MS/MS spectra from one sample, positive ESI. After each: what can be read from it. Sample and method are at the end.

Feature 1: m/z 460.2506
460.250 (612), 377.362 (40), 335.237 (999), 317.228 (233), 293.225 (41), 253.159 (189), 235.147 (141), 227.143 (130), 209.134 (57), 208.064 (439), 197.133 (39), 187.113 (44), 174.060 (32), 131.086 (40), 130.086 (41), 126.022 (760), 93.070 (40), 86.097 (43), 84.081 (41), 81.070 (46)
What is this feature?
Tentative composition C26H38NO4S+. RT 212 s.
Ranked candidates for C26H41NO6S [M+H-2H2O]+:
CC(CCC(=O)NCCS(=O)(=O)O)C1CCC2C3C(=O)CC4CC(O)CCC4(C)C3C=CC12C (in silico): 0.12
something else: 0.88
Fragment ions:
81.070 C6H9+
84.081 C5H10N+
86.097 C5H12N+
93.070 C7H9+
126.022 C2H8NO3S+
130.086 C6H12NO2+
187.113 C13H15O+
208.064 C7H14NO4S+
209.134 C16H17+
227.143 C16H19O+
235.147 C18H19+
253.159 C18H21O+
293.225 C22H29+ (loss of C4H9NO4S)
317.228 C21H33S+ (loss of C5H5NO4)
335.237 C24H31O+ (loss of C2H7NO3S)
460.250 precursor

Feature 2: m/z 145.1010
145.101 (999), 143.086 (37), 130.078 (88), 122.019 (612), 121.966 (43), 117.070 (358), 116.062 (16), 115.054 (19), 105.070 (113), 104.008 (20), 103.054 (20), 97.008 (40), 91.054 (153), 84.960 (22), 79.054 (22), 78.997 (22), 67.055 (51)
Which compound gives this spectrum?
Composition C11H13+; not identified further. RT 212 s.
Ranked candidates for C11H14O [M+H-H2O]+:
4-methyl-1,2,3,4-tetrahydronaphthalen-1-ol, CC1CCC(O)c2ccccc21: 0.04
1-methyl-3,4-dihydro-2H-naphthalen-1-ol, CC1(O)CCCc2ccccc21: 0.04
2,2-dimethyl-1,3-dihydroinden-1-ol, CC1(C)Cc2ccccc2C1O: 0.03
something else: 0.89
Fragment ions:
67.055 C5H7+ (loss of C6H6)
91.054 C7H7+ (loss of C4H6)
105.070 C8H9+ (loss of C3H4)
117.070 C9H9+ (loss of C2H4)
130.078 C10H10+•
145.101 precursor

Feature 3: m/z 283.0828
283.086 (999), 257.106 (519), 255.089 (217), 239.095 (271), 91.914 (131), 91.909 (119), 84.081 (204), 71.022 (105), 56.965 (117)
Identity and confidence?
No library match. No formula scored well. Precursor loses CO to 255.089. Low-mass fragments fit 84.081 C5H10N+. RT 213 s.

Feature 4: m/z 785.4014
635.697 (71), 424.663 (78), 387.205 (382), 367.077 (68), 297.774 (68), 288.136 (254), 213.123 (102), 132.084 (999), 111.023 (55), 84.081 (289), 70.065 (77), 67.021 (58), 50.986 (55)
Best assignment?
Likely formula C38H56N8O8S ([M+H]+, ion C38H57N8O8S+). RT 215 s.
Ranked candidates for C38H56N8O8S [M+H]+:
CSCCC(C(=O)NC(CCC(N)=O)C(=O)NC(C(=O)NC(Cc1c[nH]c2ccccc12)C(=O)N1CCCC1C(=O)N1CCCC1C(=O)O)C(C)C)N(C)C (in silico): 0.10
something else: 0.90
Fragment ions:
70.065 C4H8N+
84.081 C5H10N+
132.084 C6H14NS+

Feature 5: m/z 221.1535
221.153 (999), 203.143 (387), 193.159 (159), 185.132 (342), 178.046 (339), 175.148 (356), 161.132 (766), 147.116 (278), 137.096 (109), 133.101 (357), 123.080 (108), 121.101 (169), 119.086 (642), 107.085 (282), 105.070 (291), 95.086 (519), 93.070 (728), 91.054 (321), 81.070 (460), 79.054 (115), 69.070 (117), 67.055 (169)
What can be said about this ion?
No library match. No formula scored well. Precursor loses H2O to 203.143, 2 H2O to 185.132, CH2O2 to 175.148, C2H4O2 to 161.132. Low-mass fragments fit 161.132 C12H17+, 147.116 C11H15+, 133.101 C10H13+, 121.101 C9H13+, 119.086 C9H11+, 107.085 C8H11+, 105.070 C8H9+, 95.086 C7H11+, 93.070 C7H9+, 91.054 C7H7+, 81.070 C6H9+, 79.054 C6H7+, 69.070 C5H9+, 67.055 C5H7+. RT 216 s.

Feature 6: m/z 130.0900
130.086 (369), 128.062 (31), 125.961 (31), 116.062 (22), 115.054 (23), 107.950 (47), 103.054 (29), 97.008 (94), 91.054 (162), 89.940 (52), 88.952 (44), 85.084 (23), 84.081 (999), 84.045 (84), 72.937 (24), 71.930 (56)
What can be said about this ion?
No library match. No formula scored well. RT 216 s.

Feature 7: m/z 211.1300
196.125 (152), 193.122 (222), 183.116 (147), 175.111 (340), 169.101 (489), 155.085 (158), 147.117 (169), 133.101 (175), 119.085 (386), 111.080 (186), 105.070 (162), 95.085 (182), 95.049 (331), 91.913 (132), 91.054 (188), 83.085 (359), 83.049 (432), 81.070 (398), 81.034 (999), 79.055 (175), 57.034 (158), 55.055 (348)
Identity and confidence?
Tentative composition C10H20NaO3+. The call may need more than this one scan. RT 217 s.
Fragment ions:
55.055 C4H7+ (loss of C6H13NaO3)
57.034 C3H5O+ (loss of C7H15NaO2)
79.055 C6H7+ (loss of C4H13NaO3)
81.034 C5H5O+ (loss of C5H15NaO2)
81.070 C6H9+ (loss of C4H11NaO3)
83.049 C5H7O+ (loss of C5H13NaO2)
83.085 C6H11+ (loss of C4H9NaO3)
91.054 C7H7+ (loss of C3H13NaO3)
95.049 C6H7O+ (loss of C4H13NaO2)
95.085 C7H11+ (loss of C3H9NaO3)
105.070 C8H9+ (loss of C2H11NaO3)
111.080 C7H11O+ (loss of C3H9NaO2)
119.085 C9H11+ (loss of CH9NaO3)
133.101 C10H13+ (loss of H7NaO3)

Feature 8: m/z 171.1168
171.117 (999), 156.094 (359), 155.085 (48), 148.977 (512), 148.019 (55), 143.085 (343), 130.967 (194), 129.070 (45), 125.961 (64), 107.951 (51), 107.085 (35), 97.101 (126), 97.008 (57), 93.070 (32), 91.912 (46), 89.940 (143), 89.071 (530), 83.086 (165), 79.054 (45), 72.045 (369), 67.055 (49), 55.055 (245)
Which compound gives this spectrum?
Tentative composition C13H15+. May be an in-source fragment. RT 218 s.

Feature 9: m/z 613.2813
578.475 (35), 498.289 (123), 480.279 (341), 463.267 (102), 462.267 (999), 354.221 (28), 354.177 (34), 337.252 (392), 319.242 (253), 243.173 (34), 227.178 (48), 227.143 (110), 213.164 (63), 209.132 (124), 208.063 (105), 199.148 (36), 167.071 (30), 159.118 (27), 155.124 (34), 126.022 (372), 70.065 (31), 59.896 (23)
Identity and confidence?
Composition C26H49N2O10S2+; not identified further. Likely class: Steroids and steroid derivatives. RT 218 s.
Fragment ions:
126.022 C2H8NO3S+
208.063 C7H14NO4S+
213.164 C16H21+
227.143 C16H19O+
227.178 C17H23+

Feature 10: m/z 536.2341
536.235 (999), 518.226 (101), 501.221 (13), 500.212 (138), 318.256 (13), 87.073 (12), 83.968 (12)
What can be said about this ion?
Tentative composition C24H34N5O9+. RT 218 s.
Ranked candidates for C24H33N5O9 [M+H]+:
Cc1cc2nc3c(=O)n(CCCCCCC(=O)O)c(=O)[nH]c3nc2cc1NCC(O)C(O)C(O)C(O)CO: 0.06
Cc1cc2nc3c(=O)[nH]c(=O)nc-3n(CCCCCCC(=O)O)c2cc1NCC(O)C(O)C(O)C(O)CO: 0.05
something else: 0.89
Fragment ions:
500.212 C24H30N5O7+ (loss of 2 H2O)
518.226 C24H32N5O8+ (loss of H2O)
536.235 precursor

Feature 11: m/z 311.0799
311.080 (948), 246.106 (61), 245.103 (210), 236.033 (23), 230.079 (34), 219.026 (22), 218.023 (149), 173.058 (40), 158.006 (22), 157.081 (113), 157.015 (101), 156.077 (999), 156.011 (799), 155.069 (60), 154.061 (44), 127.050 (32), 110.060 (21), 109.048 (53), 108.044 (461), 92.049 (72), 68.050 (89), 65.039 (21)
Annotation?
Likely Sulfadimethoxine, COc1cc(NS(=O)(=O)c2ccc(N)cc2)nc(OC)n1 (C12H14N4O4S, [M+H]+). RT 219 s.
Ranked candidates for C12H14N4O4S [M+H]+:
Sulfadimethoxine, COc1cc(NS(=O)(=O)c2ccc(N)cc2)nc(OC)n1: 0.79
sulphamoprine, COc1cc(OC)nc(NS(=O)(=O)c2ccc(N)cc2)n1: 0.09
Sulfadoxine, COc1ncnc(NS(=O)(=O)c2ccc(N)cc2)c1OC: 0.05
something else: 0.07
Fragment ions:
68.050 C4H6N+
92.049 C6H6N+ (piece *c1ccc(N)cc1)
108.044 C6H6NO+
154.061 C6H8N3O2+ (piece *Nc1cc(OC)nc(OC)n1)
156.011 C6H6NO2S+ (piece *S(=O)(=O)c1ccc(N)cc1)
156.077 C6H10N3O2+ (piece *Nc1cc(OC)nc(OC)n1)
218.023 C6H8N3O4S+ (piece *S(=O)(=O)Nc1cc(OC)nc(OC)n1)
245.103 C12H13N4O2+ (loss of H2O2S)
311.080 precursor

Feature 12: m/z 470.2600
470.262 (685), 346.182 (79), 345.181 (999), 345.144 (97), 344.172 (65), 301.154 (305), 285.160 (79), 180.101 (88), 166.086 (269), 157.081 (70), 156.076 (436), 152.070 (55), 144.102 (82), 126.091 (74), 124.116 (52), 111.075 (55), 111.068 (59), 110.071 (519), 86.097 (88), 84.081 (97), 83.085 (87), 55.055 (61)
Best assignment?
Tentative composition C20H40NO11+. The call may need more than this one scan. RT 220 s.

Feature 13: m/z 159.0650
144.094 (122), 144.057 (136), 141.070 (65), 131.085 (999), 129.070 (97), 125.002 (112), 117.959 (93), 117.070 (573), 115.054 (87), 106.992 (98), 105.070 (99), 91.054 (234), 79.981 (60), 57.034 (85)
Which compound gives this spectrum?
Tentative composition C7H11O4+. This scan alone may not settle the call. RT 222 s.

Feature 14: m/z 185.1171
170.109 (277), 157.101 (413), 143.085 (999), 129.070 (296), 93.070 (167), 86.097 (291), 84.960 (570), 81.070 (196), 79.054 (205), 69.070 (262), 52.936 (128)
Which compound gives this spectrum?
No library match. No formula scored well. Low-mass fragments fit 93.070 C7H9+, 81.070 C6H9+, 79.054 C6H7+, 69.070 C5H9+. RT 223 s.

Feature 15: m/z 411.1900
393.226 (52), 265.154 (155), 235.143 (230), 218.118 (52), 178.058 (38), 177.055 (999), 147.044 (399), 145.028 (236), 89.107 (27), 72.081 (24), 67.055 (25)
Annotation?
Likely COc1cc(C=CC(=O)NCCCCNC(=O)C=Cc2ccc(O)cc2)ccc1O (C23H26N2O5, [M+H]+). Likely class: Cinnamic acids and derivatives. RT 224 s.
Ranked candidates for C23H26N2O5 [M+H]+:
COc1cc(C=CC(=O)NCCCCNC(=O)C=Cc2ccc(O)cc2)ccc1O: 0.72
Coumaroyl feruloylputrescine, COc1cc(C=CC(=O)N(CCCCN)C(=O)C=Cc2ccc(O)cc2)ccc1O: 0.04
something else: 0.24
Fragment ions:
145.028 C9H5O2+
147.044 C9H7O2+ coumaroyl acylium
177.055 C10H9O3+ feruloyl acylium
218.118 C13H16NO2+ (piece *CCCCNC(=O)C=Cc1ccc(O)cc1)
235.143 C13H19N2O2+ (piece *NCCCCNC(=O)C=Cc1ccc(O)cc1)
265.154 C14H21N2O3+ (loss of C9H6O2)

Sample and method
Source: Mus musculus
Mass spectrometer: Q Exactive
Method: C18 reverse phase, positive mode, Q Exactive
Strain: C57BL/6N
Material: stool
Extract: methanol-water (1:1)
Time: post stress
Treatment: MV
Sleep: sleep deprivation
Latitude and longitude as deposited: 42.06 N, 87.67 W
Title: ONR Primary - Stool
